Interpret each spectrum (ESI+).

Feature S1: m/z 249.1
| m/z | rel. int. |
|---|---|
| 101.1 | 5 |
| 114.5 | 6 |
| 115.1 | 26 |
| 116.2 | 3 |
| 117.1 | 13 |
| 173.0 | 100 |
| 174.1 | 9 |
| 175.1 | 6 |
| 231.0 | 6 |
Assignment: Best ion formula, uncertain: C14H17O4+. This spectrum alone may not be enough to confirm it. Retention 8.7 min. Collision energy 35.

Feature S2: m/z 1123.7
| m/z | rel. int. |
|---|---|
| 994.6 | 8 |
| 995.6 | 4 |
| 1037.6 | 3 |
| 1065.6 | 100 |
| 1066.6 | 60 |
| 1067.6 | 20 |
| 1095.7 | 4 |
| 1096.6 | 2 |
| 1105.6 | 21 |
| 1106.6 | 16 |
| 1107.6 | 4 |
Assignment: Best ion formula, uncertain: C60H92N8NaO11+. This spectrum alone may not be enough to confirm it. Retention 14.1 min. Collision energy 35.

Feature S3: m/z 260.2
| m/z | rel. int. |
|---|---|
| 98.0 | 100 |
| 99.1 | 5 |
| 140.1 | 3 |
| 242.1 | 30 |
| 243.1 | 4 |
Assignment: Best ion formula, uncertain: C13H26NO4+. This spectrum alone may not be enough to confirm it. Retention 20.5 min. Collision energy 35.

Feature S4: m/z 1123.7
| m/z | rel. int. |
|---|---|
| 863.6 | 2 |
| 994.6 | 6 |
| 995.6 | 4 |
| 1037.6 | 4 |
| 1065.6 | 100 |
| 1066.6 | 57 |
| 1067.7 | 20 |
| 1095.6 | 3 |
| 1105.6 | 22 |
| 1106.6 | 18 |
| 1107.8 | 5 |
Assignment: Best ion formula, uncertain: C60H92N8NaO11+. This spectrum alone may not be enough to confirm it. Retention 34.1 min. Collision energy 35.

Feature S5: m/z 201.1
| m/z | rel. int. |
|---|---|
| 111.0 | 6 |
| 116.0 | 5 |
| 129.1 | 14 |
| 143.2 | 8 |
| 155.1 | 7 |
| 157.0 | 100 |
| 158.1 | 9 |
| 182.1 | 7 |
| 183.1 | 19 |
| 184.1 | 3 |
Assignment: Best ion formula, uncertain: C12H9O3+. This spectrum alone may not be enough to confirm it. Retention 7.5 min. Collision energy 35.

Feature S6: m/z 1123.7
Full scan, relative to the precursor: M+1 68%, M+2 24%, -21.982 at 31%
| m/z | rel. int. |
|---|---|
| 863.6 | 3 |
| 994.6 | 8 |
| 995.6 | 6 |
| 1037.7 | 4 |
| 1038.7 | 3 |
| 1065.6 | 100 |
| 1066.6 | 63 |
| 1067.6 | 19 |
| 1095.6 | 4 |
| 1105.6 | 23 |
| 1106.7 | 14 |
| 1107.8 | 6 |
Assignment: Best ion formula, uncertain: C60H92N8NaO11+. This spectrum alone may not be enough to confirm it. Retention 26.4 min. Collision energy 35.

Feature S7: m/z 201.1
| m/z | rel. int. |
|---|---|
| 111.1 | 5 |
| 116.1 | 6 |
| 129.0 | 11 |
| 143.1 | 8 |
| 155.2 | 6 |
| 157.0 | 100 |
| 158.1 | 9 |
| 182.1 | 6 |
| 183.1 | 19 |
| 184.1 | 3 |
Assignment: Best ion formula, uncertain: C10H17O4+. This spectrum alone may not be enough to confirm it. Retention 7.4 min. Collision energy 35.

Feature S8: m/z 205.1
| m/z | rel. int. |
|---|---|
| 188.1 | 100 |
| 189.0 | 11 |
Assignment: The ion is C11H13N2O2+. A better scan would help confirm this. Retention 24.8 min. Collision energy 35.

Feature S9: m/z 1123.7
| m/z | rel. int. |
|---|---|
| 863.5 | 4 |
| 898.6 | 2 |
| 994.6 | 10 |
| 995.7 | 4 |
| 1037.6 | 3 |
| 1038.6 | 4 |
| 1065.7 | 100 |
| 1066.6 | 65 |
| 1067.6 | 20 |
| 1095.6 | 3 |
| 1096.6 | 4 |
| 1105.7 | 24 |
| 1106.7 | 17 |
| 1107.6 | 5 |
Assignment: Best ion formula, uncertain: C60H92N8NaO11+. This spectrum alone may not be enough to confirm it. Retention 17.7 min. Collision energy 35.
Chance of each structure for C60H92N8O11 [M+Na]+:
  Aureobasidin A, CCC(C)C1NC(=O)C2CCCN2C(=O)C(Cc2ccccc2)N(C)C(=O)C(Cc2ccccc2)NC(=O)C(C(C)C)N(C)C(=O)C(C(C)CC)OC(=O)C(C(C)(C)O)N(C)C(=O)C(CC(C)C)NC(=O)C(C(C)C)N(C)C1=O (0.46)
  other (0.54)

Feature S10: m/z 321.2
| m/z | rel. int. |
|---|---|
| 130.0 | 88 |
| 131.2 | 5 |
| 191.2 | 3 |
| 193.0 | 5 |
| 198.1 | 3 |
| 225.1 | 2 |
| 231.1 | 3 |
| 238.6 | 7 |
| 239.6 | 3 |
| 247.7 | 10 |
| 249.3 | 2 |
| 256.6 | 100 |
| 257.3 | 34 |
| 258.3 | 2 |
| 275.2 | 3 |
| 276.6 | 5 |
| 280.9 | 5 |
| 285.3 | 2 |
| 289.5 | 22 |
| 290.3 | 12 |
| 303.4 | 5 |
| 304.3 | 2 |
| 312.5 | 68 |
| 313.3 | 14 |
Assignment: Best ion formula, uncertain: C20H33O3+. This spectrum alone may not be enough to confirm it. Retention 14.9 min. Collision energy 35.

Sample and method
Study organism: Lotus japonicus
Acquired on: LTQ-FT (Thermo Fisher Scientific)
Sample: tissue: flower; ecotype: MG-20; organism: Lotus japonicus
Dataset: Metabolic profiling of flavonoids in Lotus japonicus
